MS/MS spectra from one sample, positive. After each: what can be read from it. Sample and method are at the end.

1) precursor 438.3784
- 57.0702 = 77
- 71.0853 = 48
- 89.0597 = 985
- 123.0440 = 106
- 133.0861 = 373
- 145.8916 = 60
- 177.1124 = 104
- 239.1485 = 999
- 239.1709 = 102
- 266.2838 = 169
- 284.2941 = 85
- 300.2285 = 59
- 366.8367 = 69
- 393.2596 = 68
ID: Ion C23H52NO6+, likely [M+NH4]+ of C23H48O6; structure open. Class: Organooxygen compounds. Elutes at 504 s.
Ranked candidates for C23H48O6 [M+NH4]+: 2-[2-[2-[2-(2-tridecoxyethoxy)ethoxy]ethoxy]ethoxy]ethanol, CCCCCCCCCCCCCOCCOCCOCCOCCOCCO (0.13) | CCCCCCCCCCCC(C)OCCOCCOCCOCCOCCO (in silico) (0.08) | CCCCCCCC(CCCCC)OCCOCCOCCOCCOCCO (0.03) | other (0.76)
Peaks: 239.1485 = C10H23O6+ | 123.0440 = C7H7O2+ | 71.0853 = C5H11+ | 57.0702 = C4H9+

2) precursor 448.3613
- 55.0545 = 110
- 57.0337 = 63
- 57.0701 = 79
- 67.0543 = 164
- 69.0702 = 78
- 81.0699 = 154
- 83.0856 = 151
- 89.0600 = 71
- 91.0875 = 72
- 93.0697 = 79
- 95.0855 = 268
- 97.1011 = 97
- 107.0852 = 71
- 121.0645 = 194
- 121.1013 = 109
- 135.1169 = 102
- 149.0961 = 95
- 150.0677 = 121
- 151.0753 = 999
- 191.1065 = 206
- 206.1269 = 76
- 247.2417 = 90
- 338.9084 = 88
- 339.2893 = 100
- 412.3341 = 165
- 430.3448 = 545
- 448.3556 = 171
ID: Ion formula probably C24H50NO6+. Another ion of the same compound would help confirm this. Elutes at 505 s.
Peaks: 339.2893 = C21H39O3+ | 191.1065 = C12H15O2+ | 151.0753 = C9H11O2+ | 150.0677 = C9H10O2+• | 149.0961 = C10H13O+ | 135.1169 = C10H15+ | 121.1013 = C9H13+ | 121.0645 = C8H9O+ | 107.0852 = C8H11+ | 97.1011 = C7H13+ | 95.0855 = C7H11+ | 93.0697 = C7H9+ | 83.0856 = C6H11+ | 81.0699 = C6H9+ | 69.0702 = C5H9+ | 67.0543 = C5H7+ | 57.0701 = C4H9+ | 57.0337 = C3H5O+ | 55.0545 = C4H7+

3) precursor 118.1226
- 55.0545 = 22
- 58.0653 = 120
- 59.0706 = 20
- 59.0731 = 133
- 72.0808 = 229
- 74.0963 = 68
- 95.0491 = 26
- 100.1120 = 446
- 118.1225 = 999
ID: Likely N,N-Diethylethanolamine, CCN(CC)CCO (C6H15NO, [M+H]+). Class: Organonitrogen compounds. Elutes at 507 s.
Ranked candidates for C6H15NO [M+H]+: N,N-Diethylethanolamine, CCN(CC)CCO (0.87) | other (0.13)
Peaks: 118.1225 = C6H16NO+ precursor | 100.1120 = C6H14N+ (H2O lost) | 74.0963 = C4H12N+ (C2H4O lost) | 72.0808 = C4H10N+ (C2H6O lost) | 58.0653 = C3H8N+ (C3H8O lost) | 55.0545 = C4H7+ (C2H9NO lost)

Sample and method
Sample origin: Mus musculus
MS platform: Q Exactive
Sample metadata: genotype: wild type; material: feces; extract: 70% methanol
Data set: BAAT knockout mouse metabolome
